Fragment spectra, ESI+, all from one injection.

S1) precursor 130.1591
strong (>30%): 88.1120 [C5H14N+ (loss of C3H6)] 130.1589 [C8H20N+ (precursor)]
medium (5-30%): 57.0700 [C4H9+ (loss of C4H11N)] 74.0963 [C4H12N+ (loss of C4H8)] 87.0040
weak (<5%): 77.9986 113.9635
Annotation: Tentative composition C8H20N+. Likely class: Organonitrogen compounds. A better scan would help confirm this. RT = 521 s

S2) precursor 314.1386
strong (>30%): 268.0965 [C16H14NO3+ (loss of C2H6O)]
medium (5-30%): 184.1116 [C13H14N+] 212.1063 [C14H14NO+] 286.1067 [C16H16NO4+ (loss of C2H4)]
weak (<5%): 143.9055
Annotation: Tentatively Coumarin 314, CCOC(=O)c1cc2cc3c4c(c2oc1=O)CCCN4CCC3 (C18H19NO4, [M+H]+). A better scan would help confirm this. RT = 521 s.
Structure candidates for C18H19NO4 [M+H]+, most likely first: Coumarin 314, CCOC(=O)c1cc2cc3c4c(c2oc1=O)CCCN4CCC3: 68% | other: 32%

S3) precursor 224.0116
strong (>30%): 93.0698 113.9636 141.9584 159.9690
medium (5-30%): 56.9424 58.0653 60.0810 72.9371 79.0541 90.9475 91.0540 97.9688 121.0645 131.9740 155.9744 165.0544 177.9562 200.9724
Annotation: Likely inorganic or metal-containing ion. RT = 523 s

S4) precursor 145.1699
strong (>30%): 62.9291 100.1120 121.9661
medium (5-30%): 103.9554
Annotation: Ion C8H21N2+, likely [M+H]+ of C8H20N2; structure open. Some main peaks are unassigned, so the spectrum may be mixed. RT = 524 s

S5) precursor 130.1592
strong (>30%): 88.1120 [C5H14N+ (loss of C3H6)] 130.1589 [C8H20N+ (precursor)]
medium (5-30%): 57.0700 [C4H9+ (loss of C4H11N)] 74.0963 [C4H12N+ (loss of C4H8)] 87.0040
weak (<5%): 77.9986 84.0805 113.9635
Annotation: Tentative composition C8H20N+. A better scan would help confirm this. RT = 528 s

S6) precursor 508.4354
strong (>30%): 165.0908 [C10H13O2+] 427.3559 [C29H47O2+ (loss of C2H11NO2)]
medium (5-30%): 57.0701 [C4H9+] 69.0698 [C5H9+] 81.0699 [C6H9+] 83.0853 [C6H11+] 109.1009 [C8H13+] 111.1167 [C8H15+] 191.1071 [C12H15O2+] 205.1220 [C13H17O2+] 389.3030
weak (<5%): 93.0702 [C7H9+] 97.1008 [C7H13+] 137.0958 [C9H13O+] 149.0961 [C10H13O+] 163.1110 [C11H15O+] 276.1897 312.3866
Annotation: Ion C31H58NO4+, likely [M+NH4]+ of C31H54O4; structure open. A better scan would help confirm this. RT = 528 s

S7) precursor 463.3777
strong (>30%): 165.0909 [C10H13O2+] 427.3566 [C29H47O2+ (loss of 2 H2O)]
medium (5-30%): 55.0545 [C4H7+] 57.0701 [C4H9+] 69.0699 [C5H9+] 81.0697 [C6H9+] 83.0853 [C6H11+] 95.0856 [C7H11+] 97.1011 [C7H13+] 107.0853 [C8H11+] 109.1011 [C8H13+] 137.0960 [C9H13O+] 149.0962 [C10H13O+] 163.1116 [C11H15O+] 177.0909 [C11H13O2+] 191.1064 [C12H15O2+] 203.1065 [C13H15O2+] 205.1217 [C13H17O2+]
Annotation: [M+H]+ of C29H50O4; a weak lead is Cc1c(C)c2c(c(C)c1O)CCC(C)(CCCC(C)CCCC(C)(O)CCCC(C)(C)O)O2 or something close to it. Likely class: Prenol lipids. RT = 528 s.
Structure candidates for C29H50O4 [M+H]+, most likely first: Cc1c(C)c2c(c(C)c1O)CCC(C)(CCCC(C)CCCC(C)(O)CCCC(C)(C)O)O2: 15% | Cc1c(C)c2c(c(C)c1O)CCC(C)(CCCC(C)CC(O)CC(C)CCCC(C)(C)O)O2: 5% | other: 80%

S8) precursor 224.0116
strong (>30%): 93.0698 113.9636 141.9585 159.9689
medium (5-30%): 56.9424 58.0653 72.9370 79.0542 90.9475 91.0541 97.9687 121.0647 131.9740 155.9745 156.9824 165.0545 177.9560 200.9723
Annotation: Likely inorganic or metal-containing ion. RT = 531 s

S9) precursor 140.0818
strong (>30%): 58.0653 [C3H8N+ (loss of C3H2N2O)] 83.0602 [C4H7N2+ (loss of C2H3NO)]
medium (5-30%): 55.0293 [C2H3N2+ (loss of C4H7NO)] 57.9350 69.0698 [C5H9+ (loss of CHN3O)] 70.0651 [C4H8N+ (loss of C2H2N2O)] 72.0807 [C4H10N+ (loss of C2N2O)] 116.9717 123.0916
weak (<5%): 98.0838
Annotation: Ion C6H10N3O+, likely [M+H]+ of C6H9N3O; structure open. RT = 532 s

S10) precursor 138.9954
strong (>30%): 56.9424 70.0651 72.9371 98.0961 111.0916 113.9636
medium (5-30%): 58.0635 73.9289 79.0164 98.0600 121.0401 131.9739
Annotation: Likely inorganic or metal-containing ion. RT = 533 s

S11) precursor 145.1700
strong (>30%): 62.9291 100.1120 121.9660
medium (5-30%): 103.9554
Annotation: Ion C8H21N2+, likely [M+H]+ of C8H20N2; structure open. Some main peaks are unassigned, so the spectrum may be mixed. RT = 534 s

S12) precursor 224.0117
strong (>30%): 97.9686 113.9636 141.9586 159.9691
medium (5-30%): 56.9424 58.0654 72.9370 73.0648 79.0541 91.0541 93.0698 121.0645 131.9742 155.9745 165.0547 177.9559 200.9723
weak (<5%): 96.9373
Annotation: Likely inorganic or metal-containing ion. RT = 535 s

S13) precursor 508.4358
strong (>30%): 165.0911 [C10H13O2+] 427.3573 [C29H47O2+ (loss of C2H11NO2)]
medium (5-30%): 55.0546 [C4H7+] 69.0700 [C5H9+] 83.0856 [C6H11+] 149.0960 [C10H13O+] 163.1120 [C11H15O+] 177.0556 [C10H9O3+] 191.1071 [C12H15O2+] 205.1226 [C13H17O2+] 445.3677 [C29H49O3+ (loss of C2H9NO)]
weak (<5%): 95.0857 [C7H11+] 97.1013 [C7H13+] 177.0902 [C11H13O2+]
Annotation: Ion C31H58NO4+, likely [M+NH4]+ of C31H54O4; structure open. Likely class: Prenol lipids. RT = 535 s

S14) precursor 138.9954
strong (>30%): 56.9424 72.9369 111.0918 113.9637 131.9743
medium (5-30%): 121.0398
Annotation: Likely inorganic or metal-containing ion. RT = 537 s

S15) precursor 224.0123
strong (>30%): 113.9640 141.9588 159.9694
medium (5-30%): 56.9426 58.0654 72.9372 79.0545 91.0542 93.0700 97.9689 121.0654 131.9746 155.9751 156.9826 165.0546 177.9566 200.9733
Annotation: Likely inorganic or metal-containing ion. RT = 539 s

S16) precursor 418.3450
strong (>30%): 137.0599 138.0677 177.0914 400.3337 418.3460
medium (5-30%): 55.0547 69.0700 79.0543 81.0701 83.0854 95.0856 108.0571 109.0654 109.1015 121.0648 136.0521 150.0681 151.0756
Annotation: Tentative composition C27H45O3+. The selected precursor is its M+1 isotope peak. RT = 539 s

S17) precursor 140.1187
strong (>30%): 58.0655 [C3H8N+ (loss of C4H6N2)] 98.0715 [C4H8N3+ (loss of C3H6)] 122.0715
medium (5-30%): 58.0291 69.0700 [C5H9+ (loss of C2H5N3)] 70.0653 [C4H8N+ (loss of C3H6N2)] 71.0605 [C3H7N2+ (loss of C4H7N)] 81.0449 [C4H5N2+ (loss of C3H9N)] 83.0606 [C4H7N2+ (loss of C3H7N)] 97.0762 [C5H9N2+ (loss of C2H5N)] 99.0555 116.9722 123.0918 [C7H11N2+ (loss of NH3)] 140.1178 [C7H14N3+ (precursor)]
weak (<5%): 72.0809 [C4H10N+ (loss of C3H4N2)] 82.0652 [C5H8N+ (loss of C2H6N2)] 95.0606 [C5H7N2+ (loss of C2H7N)]
Annotation: Ion C7H14N3+, likely [M+H]+ of C7H13N3; structure open. RT = 540 s

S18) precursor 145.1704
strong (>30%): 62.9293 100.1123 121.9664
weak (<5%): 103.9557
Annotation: Ion C8H21N2+, likely [M+H]+ of C8H20N2; structure open. Some main peaks are unassigned, so the spectrum may be mixed. RT = 540 s

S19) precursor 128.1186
strong (>30%): 70.0653 [C4H8N+ (loss of C2H6N2)] 111.0919 [C6H11N2+ (loss of NH3)]
medium (5-30%): 58.0656 [C3H8N+ (loss of C3H6N2)] 85.0762 [C4H9N2+ (loss of C2H5N)] 86.0602 86.0967 [C5H12N+ (loss of CH2N2)] 100.0759 128.1184 [C6H14N3+ (precursor)]
weak (<5%): 72.0809 [C4H10N+ (loss of C2H4N2)] 82.0654 [C5H8N+ (loss of CH6N2)]
Annotation: Tentative composition C6H14N3+. A better scan would help confirm this. RT = 540 s.
Structure candidates for C6H13N3 [M+H]+, most likely first: 2-(2-methyl-4,5-dihydroimidazol-1-yl)ethanamine, CC1=NCCN1CCN: 17% | (2-methyl-1,4,5,6-tetrahydropyrimidin-6-yl)methanamine, CC1=NCCC(CN)N1: 4% | 2,6-dimethyl-1,4,5,6-tetrahydropyrimidin-4-amine, CC1=NC(N)CC(C)N1: 3% | other: 76%

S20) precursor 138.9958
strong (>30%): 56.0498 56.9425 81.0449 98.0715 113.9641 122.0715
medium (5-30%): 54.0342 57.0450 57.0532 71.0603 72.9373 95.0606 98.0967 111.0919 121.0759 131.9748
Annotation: Likely iron adduct ion: FeC4H7N2+. A better scan would help confirm this. RT = 543 s

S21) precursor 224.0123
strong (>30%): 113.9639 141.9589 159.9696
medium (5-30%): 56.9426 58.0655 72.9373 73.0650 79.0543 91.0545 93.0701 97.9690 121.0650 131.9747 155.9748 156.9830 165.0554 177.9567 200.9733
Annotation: Likely inorganic or metal-containing ion. RT = 543 s

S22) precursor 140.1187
strong (>30%): 58.0655 [C3H8N+ (loss of C4H6N2)] 98.0715 [C4H8N3+ (loss of C3H6)] 122.0715
medium (5-30%): 56.0499 [C3H6N+ (loss of C4H8N2)] 57.0451 [C2H5N2+ (loss of C5H9N)] 58.0291 69.0700 [C5H9+ (loss of C2H5N3)] 70.0652 [C4H8N+ (loss of C3H6N2)] 71.0605 [C3H7N2+ (loss of C4H7N)] 81.0449 [C4H5N2+ (loss of C3H9N)] 82.0651 [C5H8N+ (loss of C2H6N2)] 83.0604 [C4H7N2+ (loss of C3H7N)] 97.0761 [C5H9N2+ (loss of C2H5N)] 99.0555 108.0684 116.9719 123.0918 [C7H11N2+ (loss of NH3)] 140.1178 [C7H14N3+ (precursor)]
Annotation: Ion C7H14N3+, likely [M+H]+ of C7H13N3; structure open. RT = 543 s

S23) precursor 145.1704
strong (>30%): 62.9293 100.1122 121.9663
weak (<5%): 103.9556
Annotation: Ion C8H21N2+, likely [M+H]+ of C8H20N2; structure open. Some main peaks are unassigned, so the spectrum may be mixed. RT = 544 s

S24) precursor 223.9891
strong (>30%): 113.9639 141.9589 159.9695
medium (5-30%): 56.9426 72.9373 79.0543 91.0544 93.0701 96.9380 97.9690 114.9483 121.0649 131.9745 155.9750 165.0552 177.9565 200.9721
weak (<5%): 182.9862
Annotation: Likely inorganic or metal-containing ion. RT = 545 s

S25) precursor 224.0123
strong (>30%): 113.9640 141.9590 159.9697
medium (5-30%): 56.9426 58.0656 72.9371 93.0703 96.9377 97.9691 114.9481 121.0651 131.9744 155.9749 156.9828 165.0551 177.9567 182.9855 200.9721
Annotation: Likely inorganic or metal-containing ion. RT = 547 s

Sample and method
Sample origin: Mus musculus
Mass spectrometer: Q Exactive
Study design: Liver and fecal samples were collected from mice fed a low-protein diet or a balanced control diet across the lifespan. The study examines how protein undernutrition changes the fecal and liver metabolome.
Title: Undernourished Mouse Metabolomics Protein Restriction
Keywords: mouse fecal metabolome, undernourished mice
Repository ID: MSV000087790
